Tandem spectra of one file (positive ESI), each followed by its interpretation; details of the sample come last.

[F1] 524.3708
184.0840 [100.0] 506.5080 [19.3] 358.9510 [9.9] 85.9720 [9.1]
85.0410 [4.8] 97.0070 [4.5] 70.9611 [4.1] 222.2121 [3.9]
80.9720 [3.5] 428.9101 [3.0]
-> The ion is C26H55NO7P+. This scan alone may not settle the call. Much of the strong signal is not assigned to this ion. RT 44.9 min.

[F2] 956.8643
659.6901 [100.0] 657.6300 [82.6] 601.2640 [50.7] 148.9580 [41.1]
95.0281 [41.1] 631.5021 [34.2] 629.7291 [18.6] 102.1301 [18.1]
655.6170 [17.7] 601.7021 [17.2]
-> The ion is C61H114NO6+. RT 44.9 min.

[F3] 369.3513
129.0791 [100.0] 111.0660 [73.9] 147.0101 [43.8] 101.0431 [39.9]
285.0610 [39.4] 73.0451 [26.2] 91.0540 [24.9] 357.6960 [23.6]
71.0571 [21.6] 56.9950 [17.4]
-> Ion formula probably C27H45+. Possibly formed in the source. Much of the strong signal is not assigned to this ion. RT 44.9 min.

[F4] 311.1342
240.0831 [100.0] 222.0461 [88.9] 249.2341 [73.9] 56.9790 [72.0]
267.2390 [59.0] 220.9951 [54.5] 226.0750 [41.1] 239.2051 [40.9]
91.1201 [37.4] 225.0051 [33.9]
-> Reads as siloxane background ion. This scan alone may not settle the call. RT 44.9 min.

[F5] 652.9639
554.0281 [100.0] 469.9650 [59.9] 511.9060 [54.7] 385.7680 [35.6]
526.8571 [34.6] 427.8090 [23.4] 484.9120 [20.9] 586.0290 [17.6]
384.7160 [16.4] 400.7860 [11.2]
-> Reads as inorganic or metal-containing ion. RT 44.9 min.

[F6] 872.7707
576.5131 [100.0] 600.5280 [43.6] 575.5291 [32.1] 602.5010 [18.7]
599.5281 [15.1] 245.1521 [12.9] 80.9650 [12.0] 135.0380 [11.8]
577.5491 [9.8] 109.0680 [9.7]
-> Ion formula probably C55H102NO6+. RT 44.9 min.

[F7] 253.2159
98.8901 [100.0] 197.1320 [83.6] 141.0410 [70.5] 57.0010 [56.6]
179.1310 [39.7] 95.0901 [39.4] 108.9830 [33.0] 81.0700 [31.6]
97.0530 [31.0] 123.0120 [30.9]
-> Formula: undetermined. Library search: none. RT 44.8 min.

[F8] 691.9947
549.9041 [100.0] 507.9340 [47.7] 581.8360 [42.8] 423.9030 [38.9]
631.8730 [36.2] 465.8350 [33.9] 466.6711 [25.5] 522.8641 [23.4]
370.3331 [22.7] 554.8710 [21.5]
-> Reads as inorganic or metal-containing ion. RT 44.9 min.

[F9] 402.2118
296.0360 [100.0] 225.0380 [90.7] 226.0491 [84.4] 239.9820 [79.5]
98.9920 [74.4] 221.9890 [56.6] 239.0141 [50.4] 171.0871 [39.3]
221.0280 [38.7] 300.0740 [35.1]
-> Reads as siloxane background ion. This scan alone may not settle the call. RT 44.9 min.

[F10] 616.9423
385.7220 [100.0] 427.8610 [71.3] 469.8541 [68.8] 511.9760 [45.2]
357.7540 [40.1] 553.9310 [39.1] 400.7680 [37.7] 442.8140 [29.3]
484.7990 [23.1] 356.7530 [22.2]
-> Reads as inorganic or metal-containing ion. RT 44.9 min.

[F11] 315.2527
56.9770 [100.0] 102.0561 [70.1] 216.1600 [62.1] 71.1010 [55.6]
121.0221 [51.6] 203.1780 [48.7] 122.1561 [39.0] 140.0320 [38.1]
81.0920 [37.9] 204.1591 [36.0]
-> Ion formula probably C18H35O4+. Much of the strong signal is not assigned to this ion. RT 44.9 min.

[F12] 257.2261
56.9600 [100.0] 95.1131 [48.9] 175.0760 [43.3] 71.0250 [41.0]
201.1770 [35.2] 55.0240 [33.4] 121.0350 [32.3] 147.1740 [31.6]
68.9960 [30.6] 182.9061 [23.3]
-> Formula: undetermined. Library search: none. RT 44.8 min.

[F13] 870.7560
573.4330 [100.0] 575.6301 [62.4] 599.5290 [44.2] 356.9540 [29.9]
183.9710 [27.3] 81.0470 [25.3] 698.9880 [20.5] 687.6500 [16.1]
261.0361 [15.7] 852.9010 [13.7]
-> Ion formula probably C55H100NO6+. RT 44.9 min.

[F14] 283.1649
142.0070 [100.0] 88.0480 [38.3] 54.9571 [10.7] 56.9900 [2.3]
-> Ion formula probably C14H23N2O4+. This scan alone may not settle the call. Much of the strong signal is not assigned to this ion. RT 44.9 min.

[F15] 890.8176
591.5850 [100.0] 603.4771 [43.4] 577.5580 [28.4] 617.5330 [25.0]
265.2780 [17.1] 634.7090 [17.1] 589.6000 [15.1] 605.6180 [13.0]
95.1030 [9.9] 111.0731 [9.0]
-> Ion formula probably C56H108NO6+. RT 44.9 min.

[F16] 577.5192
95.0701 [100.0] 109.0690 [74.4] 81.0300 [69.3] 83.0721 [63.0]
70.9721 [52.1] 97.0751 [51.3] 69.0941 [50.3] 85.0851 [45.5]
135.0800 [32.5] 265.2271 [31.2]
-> The ion is C37H69O4+. This scan alone may not settle the call. Much of the strong signal is not assigned to this ion. RT 44.8 min.

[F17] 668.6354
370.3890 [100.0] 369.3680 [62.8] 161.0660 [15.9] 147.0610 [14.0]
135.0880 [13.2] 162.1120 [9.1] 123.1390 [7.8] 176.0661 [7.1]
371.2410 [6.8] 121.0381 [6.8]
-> Formula: undetermined. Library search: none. RT 44.9 min.

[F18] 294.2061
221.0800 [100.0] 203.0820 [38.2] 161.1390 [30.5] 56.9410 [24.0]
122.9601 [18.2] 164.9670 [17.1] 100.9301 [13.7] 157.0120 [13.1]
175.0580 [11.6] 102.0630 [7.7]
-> Ion formula probably C17H28NO3+. Much of the strong signal is not assigned to this ion. RT 44.9 min.

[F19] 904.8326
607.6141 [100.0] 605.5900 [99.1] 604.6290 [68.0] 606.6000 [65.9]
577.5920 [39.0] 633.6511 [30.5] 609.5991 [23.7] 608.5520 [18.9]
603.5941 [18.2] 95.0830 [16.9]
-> Ion formula probably C57H110NO6+. RT 44.9 min.

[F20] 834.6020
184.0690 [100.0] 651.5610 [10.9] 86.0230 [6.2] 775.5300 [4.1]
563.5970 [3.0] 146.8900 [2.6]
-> The ion is C48H85NO8P+. RT 44.8 min.

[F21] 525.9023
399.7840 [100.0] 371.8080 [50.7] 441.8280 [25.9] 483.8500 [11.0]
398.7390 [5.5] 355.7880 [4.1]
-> Reads as inorganic or metal-containing ion. RT 44.9 min.

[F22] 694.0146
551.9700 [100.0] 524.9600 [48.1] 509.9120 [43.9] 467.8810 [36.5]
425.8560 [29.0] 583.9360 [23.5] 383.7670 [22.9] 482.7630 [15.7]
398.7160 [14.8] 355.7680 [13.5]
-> Reads as inorganic or metal-containing ion. RT 44.8 min.

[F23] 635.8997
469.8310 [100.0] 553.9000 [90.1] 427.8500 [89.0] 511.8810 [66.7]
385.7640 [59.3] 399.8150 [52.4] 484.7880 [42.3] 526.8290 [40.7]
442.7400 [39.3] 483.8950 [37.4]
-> Reads as inorganic or metal-containing ion. RT 44.8 min.

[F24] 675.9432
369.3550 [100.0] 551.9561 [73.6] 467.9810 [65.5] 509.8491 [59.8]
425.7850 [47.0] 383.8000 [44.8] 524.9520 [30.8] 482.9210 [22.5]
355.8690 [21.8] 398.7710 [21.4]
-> Reads as inorganic or metal-containing ion. RT 44.9 min.

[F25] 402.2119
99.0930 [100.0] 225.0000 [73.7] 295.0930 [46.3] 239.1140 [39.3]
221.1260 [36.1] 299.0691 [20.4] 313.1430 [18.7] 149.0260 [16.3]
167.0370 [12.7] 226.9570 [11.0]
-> Reads as siloxane background ion. This scan alone may not settle the call. RT 44.8 min.

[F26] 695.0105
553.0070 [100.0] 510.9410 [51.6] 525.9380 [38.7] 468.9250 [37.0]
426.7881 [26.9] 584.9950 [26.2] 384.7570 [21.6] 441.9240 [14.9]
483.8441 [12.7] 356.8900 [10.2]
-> Reads as inorganic or metal-containing ion. RT 44.9 min.

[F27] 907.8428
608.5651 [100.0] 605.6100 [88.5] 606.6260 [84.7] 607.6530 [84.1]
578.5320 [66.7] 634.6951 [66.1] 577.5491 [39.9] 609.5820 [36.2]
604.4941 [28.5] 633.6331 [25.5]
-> Ion formula probably C56H111N2O6+. This ion alone may not settle the call. RT 44.9 min.

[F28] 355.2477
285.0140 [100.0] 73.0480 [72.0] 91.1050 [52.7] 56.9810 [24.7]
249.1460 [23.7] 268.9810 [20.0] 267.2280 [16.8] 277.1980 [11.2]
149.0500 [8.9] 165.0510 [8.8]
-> Reads as siloxane background ion. This scan alone may not settle the call. RT 44.8 min.

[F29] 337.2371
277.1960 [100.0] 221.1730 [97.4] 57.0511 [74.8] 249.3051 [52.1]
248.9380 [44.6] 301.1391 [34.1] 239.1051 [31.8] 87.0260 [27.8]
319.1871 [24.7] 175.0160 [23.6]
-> Ion formula probably C20H33O4+. Much of the strong signal is not assigned to this ion. RT 44.8 min.

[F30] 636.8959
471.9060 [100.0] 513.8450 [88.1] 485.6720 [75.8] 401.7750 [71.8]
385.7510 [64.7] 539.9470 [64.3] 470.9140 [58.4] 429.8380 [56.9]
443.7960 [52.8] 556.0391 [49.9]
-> Reads as inorganic or metal-containing ion. RT 44.9 min.

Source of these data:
Sample origin: Homo sapiens
MS platform: Orbitrap Eclipse
Preparation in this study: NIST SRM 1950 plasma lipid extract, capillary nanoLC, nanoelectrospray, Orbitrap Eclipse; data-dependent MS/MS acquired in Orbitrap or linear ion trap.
Method: MS/MS in quadrupole linear ion trap
Material: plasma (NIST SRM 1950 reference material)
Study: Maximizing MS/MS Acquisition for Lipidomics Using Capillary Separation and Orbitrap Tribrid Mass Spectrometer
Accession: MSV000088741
